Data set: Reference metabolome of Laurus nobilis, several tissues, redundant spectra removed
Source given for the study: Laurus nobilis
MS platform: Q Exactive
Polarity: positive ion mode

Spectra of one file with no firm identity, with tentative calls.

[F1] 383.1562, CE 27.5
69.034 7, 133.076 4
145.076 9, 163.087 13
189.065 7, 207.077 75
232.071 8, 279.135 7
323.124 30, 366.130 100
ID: C16H23N4O7+; most likely C16H19N3O7 as [M+NH4]+. No structure assigned.
Assigned peaks: m/z 69.034 C4H5O+ | m/z 133.076 C8H9N2+ | m/z 145.076 C9H9N2+ | m/z 163.087 C9H11N2O+ | m/z 189.065 C10H9N2O2+ | m/z 207.077 C10H11N2O3+ | m/z 232.071 C11H10N3O3+ | m/z 279.135 C14H19N2O4+ | m/z 323.124 C15H19N2O6+ (CH4N2O lost) | m/z 366.130 C16H20N3O7+ (NH3 lost)

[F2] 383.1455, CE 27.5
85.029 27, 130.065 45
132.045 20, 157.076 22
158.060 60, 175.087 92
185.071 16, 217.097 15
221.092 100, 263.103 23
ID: C17H23N2O8+; most likely C17H22N2O8 as [M+H]+. No structure assigned.
Assigned peaks: m/z 85.029 C4H5O2+ | m/z 130.065 C9H8N+ | m/z 132.045 C8H6NO+ | m/z 157.076 C10H9N2+ | m/z 158.060 C10H8NO+ | m/z 175.087 C10H11N2O+ | m/z 185.071 C11H9N2O+ | m/z 217.097 C12H13N2O2+ | m/z 221.092 C11H13N2O3+ | m/z 263.103 C13H15N2O4+

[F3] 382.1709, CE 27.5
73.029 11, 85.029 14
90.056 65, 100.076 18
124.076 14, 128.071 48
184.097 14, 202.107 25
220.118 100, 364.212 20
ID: Tentatively CC(C)(COC1OC(CO)C(O)C(O)C1O)C(O)C(=O)NCCC(=O)O or a related isomer (C15H27NO10, [M+H]+). Likely class: Fatty Acyls.
Assigned peaks: m/z 73.029 C3H5O2+ | m/z 85.029 C4H5O2+ | m/z 90.056 C3H8NO2+ | m/z 100.076 C5H10NO+ | m/z 124.076 C7H10NO+ | m/z 128.071 C6H10NO2+ | m/z 184.097 C9H14NO3+ | m/z 202.107 C9H16NO4+ | m/z 220.118 C9H18NO5+
Possible structures for C15H27NO10 [M+H]+ (probability): CC(C)(COC1OC(CO)C(O)C(O)C1O)C(O)C(=O)NCCC(=O)O (10%) | something else (90%)

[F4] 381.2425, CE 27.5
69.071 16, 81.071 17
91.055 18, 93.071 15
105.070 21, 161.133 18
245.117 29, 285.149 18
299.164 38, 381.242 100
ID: The ion is C25H33O3+.
Assigned peaks: m/z 69.071 C5H9+ | m/z 81.071 C6H9+ | m/z 91.055 C7H7+ | m/z 93.071 C7H9+ | m/z 105.070 C8H9+ | m/z 161.133 C12H17+ | m/z 245.117 C15H17O3+ | m/z 285.149 C18H21O3+ (C7H12 lost) | m/z 381.242 precursor

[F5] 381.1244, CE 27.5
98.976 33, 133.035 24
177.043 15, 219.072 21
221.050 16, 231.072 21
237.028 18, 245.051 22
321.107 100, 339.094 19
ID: Precursor loses C6H10O5 to 219.072.

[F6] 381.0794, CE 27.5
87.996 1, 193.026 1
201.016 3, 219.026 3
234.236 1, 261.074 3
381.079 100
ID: Tentative composition C15H18NaO10+.
Assigned peaks: m/z 201.016 C9H6NaO4+ | m/z 219.026 C9H8NaO5+ | m/z 261.074 C12H14NaO5+ | m/z 381.079 precursor

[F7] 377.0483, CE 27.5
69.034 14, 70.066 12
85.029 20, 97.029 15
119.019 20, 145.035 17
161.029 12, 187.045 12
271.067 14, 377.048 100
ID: By mass alone: 97.029 C5H5O2+, 85.029 C4H5O2+.

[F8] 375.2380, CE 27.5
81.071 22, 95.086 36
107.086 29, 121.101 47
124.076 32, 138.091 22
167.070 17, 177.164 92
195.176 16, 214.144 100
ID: Precursor loses C6H12O6 to 195.176. By mass alone: 124.076 C7H10NO+, 121.101 C9H13+, 107.086 C8H11+, 81.071 C6H9+.

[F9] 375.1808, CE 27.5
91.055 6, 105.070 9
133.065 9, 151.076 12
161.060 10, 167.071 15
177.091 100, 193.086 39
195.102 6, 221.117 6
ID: C21H27O6+; most likely C21H26O6 as [M+H]+. No structure assigned.
Assigned peaks: m/z 91.055 C7H7+ | m/z 105.070 C8H9+ | m/z 133.065 C9H9O+ | m/z 151.076 C9H11O2+ | m/z 161.060 C10H9O2+ | m/z 167.071 C9H11O3+ | m/z 177.091 C11H13O2+ | m/z 193.086 C11H13O3+ | m/z 195.102 C11H15O3+ | m/z 221.117 C13H17O3+
Possible structures for C21H26O6 [M+H]+ (probability): Hexahydrocurcumin, COc1cc(CCC(=O)CC(O)CCc2ccc(O)c(OC)c2)ccc1O (5%) | CC=Cc1cc(OC)c(O)c(C(CO)Cc2cc(OC)c(O)c(OC)c2)c1 (4%) | COc1cc(C2Oc3c(OC)cc(CCCO)cc3C2C)cc(OC)c1O (in silico) (4%) | something else (87%)

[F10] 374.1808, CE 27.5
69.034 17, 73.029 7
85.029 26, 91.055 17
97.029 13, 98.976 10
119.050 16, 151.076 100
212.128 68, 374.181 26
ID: Tentative composition C17H28NO8+.
Assigned peaks: m/z 69.034 C4H5O+ | m/z 73.029 C3H5O2+ | m/z 85.029 C4H5O2+ | m/z 91.055 C7H7+ | m/z 97.029 C5H5O2+ | m/z 119.050 C8H7O+ | m/z 151.076 C9H11O2+ | m/z 212.128 C11H18NO3+ | m/z 374.181 precursor
Possible structures for C17H27NO8 [M+H]+ (probability): COc1ccc(CC(C)N)c(OC2OC(CO)C(O)C(O)C2O)c1OC (9%) | COc1cc(CC(C)N)cc(OC)c1OC1OC(CO)C(O)C(O)C1O (7%) | something else (84%)

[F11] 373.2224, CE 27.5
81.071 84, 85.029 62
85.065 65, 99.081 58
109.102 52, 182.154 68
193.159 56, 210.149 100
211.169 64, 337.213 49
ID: Tentative composition C19H33O7+.
Assigned peaks: m/z 81.071 C6H9+ | m/z 85.029 C4H5O2+ | m/z 85.065 C5H9O+ | m/z 99.081 C6H11O+ | m/z 109.102 C8H13+ | m/z 193.159 C13H21O+ | m/z 211.169 C13H23O2+

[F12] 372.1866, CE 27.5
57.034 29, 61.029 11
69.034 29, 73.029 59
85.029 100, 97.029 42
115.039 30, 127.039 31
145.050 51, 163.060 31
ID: Tentatively CCCOC1OC(COC2OCC(O)C(O)C2O)C(O)C(O)C1O or a related isomer (C14H26O10, [M+NH4]+). Likely class: Organooxygen compounds.
Assigned peaks: m/z 57.034 C3H5O+ | m/z 61.029 C2H5O2+ | m/z 69.034 C4H5O+ | m/z 73.029 C3H5O2+ | m/z 85.029 C4H5O2+ | m/z 97.029 C5H5O2+ | m/z 115.039 C5H7O3+ | m/z 127.039 C6H7O3+ | m/z 145.050 C6H9O4+ | m/z 163.060 C6H11O5+
Possible structures for C14H26O10 [M+NH4]+ (probability): CCCOC1OC(COC2OCC(O)C(O)C2O)C(O)C(O)C1O (25%) | CC(C)OC1OC(COC2OCC(O)C(O)C2O)C(O)C(O)C1O (4%) | something else (71%)

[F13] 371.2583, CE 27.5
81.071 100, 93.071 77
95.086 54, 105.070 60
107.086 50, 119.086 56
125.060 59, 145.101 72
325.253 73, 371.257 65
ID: Precursor loses CH2O2 to 325.253. By mass alone: 145.101 C11H13+, 125.060 C7H9O2+, 119.086 C9H11+, 107.086 C8H11+, 105.070 C8H9+, 95.086 C7H11+, 93.071 C7H9+.

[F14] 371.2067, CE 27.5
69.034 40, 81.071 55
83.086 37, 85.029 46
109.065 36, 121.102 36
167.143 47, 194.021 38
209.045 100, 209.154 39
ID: Tentative composition C19H31O7+.
Assigned peaks: m/z 69.034 C4H5O+ | m/z 81.071 C6H9+ | m/z 83.086 C6H11+ | m/z 85.029 C4H5O2+ | m/z 109.065 C7H9O+ | m/z 121.102 C9H13+ | m/z 167.143 C11H19O+ | m/z 194.021 C9H6O5+• | m/z 209.154 C13H21O2+

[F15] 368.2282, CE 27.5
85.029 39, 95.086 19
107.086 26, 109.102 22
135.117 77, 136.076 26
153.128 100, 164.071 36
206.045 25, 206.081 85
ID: Tentative composition C16H34NO8+.
Assigned peaks: m/z 85.029 C4H5O2+ | m/z 95.086 C7H11+ | m/z 107.086 C8H11+ | m/z 109.102 C8H13+ | m/z 135.117 C10H15+ | m/z 153.128 C10H17O+ | m/z 164.071 C9H10NO2+
